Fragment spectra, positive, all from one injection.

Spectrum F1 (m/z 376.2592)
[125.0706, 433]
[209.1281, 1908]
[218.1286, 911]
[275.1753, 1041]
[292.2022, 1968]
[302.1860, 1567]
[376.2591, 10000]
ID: Tentatively CC(C)(C)C(=O)Nc1cc(NC(=O)C(C)(C)C)cc(NC(=O)C(C)(C)C)c1 (C21H33N3O3, [M+H]+). (p = 0.68). RT 10.3 min.
Candidates for C21H33N3O3 [M+H]+, with the chance of each: CC(C)(C)C(=O)Nc1cc(NC(=O)C(C)(C)C)cc(NC(=O)C(C)(C)C)c1, p=68%; none of these, p=32%

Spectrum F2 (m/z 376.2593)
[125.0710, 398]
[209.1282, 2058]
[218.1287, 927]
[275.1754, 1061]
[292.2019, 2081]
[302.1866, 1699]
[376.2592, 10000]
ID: Peaks explained: 292.2019 C16H26N3O2+, 209.1282 C11H17N2O2+. Tentatively CC(C)(C)C(=O)Nc1cc(NC(=O)C(C)(C)C)cc(NC(=O)C(C)(C)C)c1 (C21H33N3O3, [M+H]+). Class: Benzene and substituted derivatives. (p = 0.68). RT 10.3 min.
Candidates for C21H33N3O3 [M+H]+, with the chance of each: CC(C)(C)C(=O)Nc1cc(NC(=O)C(C)(C)C)cc(NC(=O)C(C)(C)C)c1, p=68%; none of these, p=32%

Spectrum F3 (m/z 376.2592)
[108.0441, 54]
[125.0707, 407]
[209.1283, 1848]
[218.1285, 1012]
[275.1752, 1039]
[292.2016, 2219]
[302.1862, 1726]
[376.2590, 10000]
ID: Fragment formulas: 302.1862 C17H24N3O2+, 292.2016 C16H26N3O2+, 275.1752 C16H23N2O2+, 218.1285 C12H16N3O+, 209.1283 C11H17N2O2+, 125.0707 C6H9N2O+. Tentatively CC(C)(C)C(=O)Nc1cc(NC(=O)C(C)(C)C)cc(NC(=O)C(C)(C)C)c1 (C21H33N3O3, [M+H]+). Class: Benzene and substituted derivatives. (p = 0.68). RT 10.4 min.
Candidates for C21H33N3O3 [M+H]+, with the chance of each: CC(C)(C)C(=O)Nc1cc(NC(=O)C(C)(C)C)cc(NC(=O)C(C)(C)C)c1, p=68%; none of these, p=32%

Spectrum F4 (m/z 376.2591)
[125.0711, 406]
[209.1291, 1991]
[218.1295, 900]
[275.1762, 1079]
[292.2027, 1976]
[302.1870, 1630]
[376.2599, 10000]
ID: Fragments: 209.1291 C11H17N2O2+, 125.0711 C6H9N2O+. Tentatively CC(C)(C)C(=O)Nc1cc(NC(=O)C(C)(C)C)cc(NC(=O)C(C)(C)C)c1 (C21H33N3O3, [M+H]+). Class: Benzene and substituted derivatives. (p = 0.68). RT 10.1 min.
Candidates for C21H33N3O3 [M+H]+, with the chance of each: CC(C)(C)C(=O)Nc1cc(NC(=O)C(C)(C)C)cc(NC(=O)C(C)(C)C)c1, p=68%; none of these, p=32%

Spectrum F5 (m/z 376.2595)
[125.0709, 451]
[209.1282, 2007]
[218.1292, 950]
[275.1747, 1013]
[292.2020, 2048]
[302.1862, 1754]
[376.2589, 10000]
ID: Main product ions: 292.2020 C16H26N3O2+, 209.1282 C11H17N2O2+. Tentatively CC(C)(C)C(=O)Nc1cc(NC(=O)C(C)(C)C)cc(NC(=O)C(C)(C)C)c1 (C21H33N3O3, [M+H]+). (p = 0.68). RT 10.1 min.
Candidates for C21H33N3O3 [M+H]+, with the chance of each: CC(C)(C)C(=O)Nc1cc(NC(=O)C(C)(C)C)cc(NC(=O)C(C)(C)C)c1, p=68%; none of these, p=32%

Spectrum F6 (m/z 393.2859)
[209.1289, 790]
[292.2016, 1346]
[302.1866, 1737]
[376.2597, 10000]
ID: Losses from the precursor: NH3 to 376.2597. Tentatively CC(C)(C)C(=O)Nc1cc(NC(=O)C(C)(C)C)cc(NC(=O)C(C)(C)C)c1 (C21H33N3O3, [M+NH4]+). Class: Benzene and substituted derivatives. (p = 0.65). RT 10.4 min.
Candidates for C21H33N3O3 [M+NH4]+, with the chance of each: CC(C)(C)C(=O)Nc1cc(NC(=O)C(C)(C)C)cc(NC(=O)C(C)(C)C)c1, p=65%; N-[3,5-bis(2-methylbutanoylamino)phenyl]-2-methylbutanamide, CCC(C)C(=O)Nc1cc(NC(=O)C(C)CC)cc(NC(=O)C(C)CC)c1, p=5%; none of these, p=30%

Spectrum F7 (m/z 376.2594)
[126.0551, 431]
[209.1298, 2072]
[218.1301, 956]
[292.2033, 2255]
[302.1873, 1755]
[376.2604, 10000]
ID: Likely formula C21H33N3O3 ([M+H]+, ion C21H34N3O3+). A better scan would help confirm this. (p = 0.88). RT 9.9 min.
Candidates for C21H33N3O3 [M+H]+, with the chance of each: CC(C)(C)C(=O)Nc1cc(NC(=O)C(C)(C)C)cc(NC(=O)C(C)(C)C)c1, p=40%; N-[3,5-bis(2-methylbutanoylamino)phenyl]-2-methylbutanamide, CCC(C)C(=O)Nc1cc(NC(=O)C(C)CC)cc(NC(=O)C(C)CC)c1, p=9%; none of these, p=51%

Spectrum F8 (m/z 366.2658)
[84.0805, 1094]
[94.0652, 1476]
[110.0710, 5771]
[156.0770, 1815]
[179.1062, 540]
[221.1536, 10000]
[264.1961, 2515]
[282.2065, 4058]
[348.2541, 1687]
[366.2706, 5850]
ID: Losses from the precursor: H2O to 348.2541. Fragments with one fitting formula: 110.0710 C5H8N3+, 94.0652 C6H8N+, 84.0805 C5H10N+. Formula: undetermined. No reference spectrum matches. RT 11.2 min.

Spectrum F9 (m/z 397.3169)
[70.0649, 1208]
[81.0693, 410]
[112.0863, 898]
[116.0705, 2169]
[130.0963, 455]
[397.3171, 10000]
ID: Assigned ions: 116.0705 C5H10NO2+, 112.0863 C5H10N3+, 81.0693 C6H9+, 70.0649 C4H8N+. Likely formula C21H40N4O3 ([M+H]+, ion C21H41N4O3+). Class: Carboxylic acids and derivatives. (p = 0.78). RT 11.2 min.

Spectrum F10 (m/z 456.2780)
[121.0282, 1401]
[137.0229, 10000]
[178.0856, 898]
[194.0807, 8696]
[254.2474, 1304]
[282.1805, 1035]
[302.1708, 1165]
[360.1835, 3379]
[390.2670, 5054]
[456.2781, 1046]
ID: Candidate ion formulas, none certain: C24H42NO5S+ 0.81. If C24H42NO5S+: main product ions: 390.2670 C20H40NO4S+, 360.1835 C17H30NO5S+, 194.0807 C10H12NO3+, 137.0229 C7H5O3+. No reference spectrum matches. RT 10.7 min.

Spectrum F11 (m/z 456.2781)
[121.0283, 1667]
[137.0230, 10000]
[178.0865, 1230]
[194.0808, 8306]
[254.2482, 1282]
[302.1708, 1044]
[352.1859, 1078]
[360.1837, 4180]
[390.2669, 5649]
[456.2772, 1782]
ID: Candidate ion formulas, none certain: C24H42NO5S+ 0.79. If C24H42NO5S+: fragments: 194.0808 C10H12NO3+, 137.0230 C7H5O3+. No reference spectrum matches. RT 10.8 min.

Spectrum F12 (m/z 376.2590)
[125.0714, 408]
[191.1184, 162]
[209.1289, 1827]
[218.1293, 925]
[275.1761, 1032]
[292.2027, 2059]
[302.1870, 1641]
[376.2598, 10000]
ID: Assigned ions: 218.1293 C12H16N3O+, 209.1289 C11H17N2O2+, 191.1184 C11H15N2O+, 125.0714 C6H9N2O+. Tentatively CC(C)(C)C(=O)Nc1cc(NC(=O)C(C)(C)C)cc(NC(=O)C(C)(C)C)c1 (C21H33N3O3, [M+H]+). (p = 0.69). RT 10.6 min.
Candidates for C21H33N3O3 [M+H]+, with the chance of each: CC(C)(C)C(=O)Nc1cc(NC(=O)C(C)(C)C)cc(NC(=O)C(C)(C)C)c1, p=69%; none of these, p=31%

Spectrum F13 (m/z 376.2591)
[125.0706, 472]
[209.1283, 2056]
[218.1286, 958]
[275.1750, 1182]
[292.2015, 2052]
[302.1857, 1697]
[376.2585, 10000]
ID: Tentatively CC(C)(C)C(=O)Nc1cc(NC(=O)C(C)(C)C)cc(NC(=O)C(C)(C)C)c1 (C21H33N3O3, [M+H]+). Class: Benzene and substituted derivatives. (p = 0.68). RT 10.6 min.
Candidates for C21H33N3O3 [M+H]+, with the chance of each: CC(C)(C)C(=O)Nc1cc(NC(=O)C(C)(C)C)cc(NC(=O)C(C)(C)C)c1, p=68%; none of these, p=32%

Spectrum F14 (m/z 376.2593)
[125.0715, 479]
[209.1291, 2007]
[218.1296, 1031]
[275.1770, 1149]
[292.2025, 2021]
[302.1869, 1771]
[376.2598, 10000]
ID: Fragments: 209.1291 C11H17N2O2+, 125.0715 C6H9N2O+. Tentatively CC(C)(C)C(=O)Nc1cc(NC(=O)C(C)(C)C)cc(NC(=O)C(C)(C)C)c1 (C21H33N3O3, [M+H]+). Class: Benzene and substituted derivatives. (p = 0.68). RT 10.1 min.
Candidates for C21H33N3O3 [M+H]+, with the chance of each: CC(C)(C)C(=O)Nc1cc(NC(=O)C(C)(C)C)cc(NC(=O)C(C)(C)C)c1, p=68%; none of these, p=32%

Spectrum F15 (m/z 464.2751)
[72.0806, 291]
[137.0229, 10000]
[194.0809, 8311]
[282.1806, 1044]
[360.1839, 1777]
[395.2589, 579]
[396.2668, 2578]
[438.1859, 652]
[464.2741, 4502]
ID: Candidate ion formulas, none certain: C24H38N3O6+ 0.19. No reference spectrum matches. RT 10.3 min.

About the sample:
Species: Alteromonas
Instrument: impact II
This injection: medium: agar; extract: Lyophilized; strain: Cnat-2-8
Project: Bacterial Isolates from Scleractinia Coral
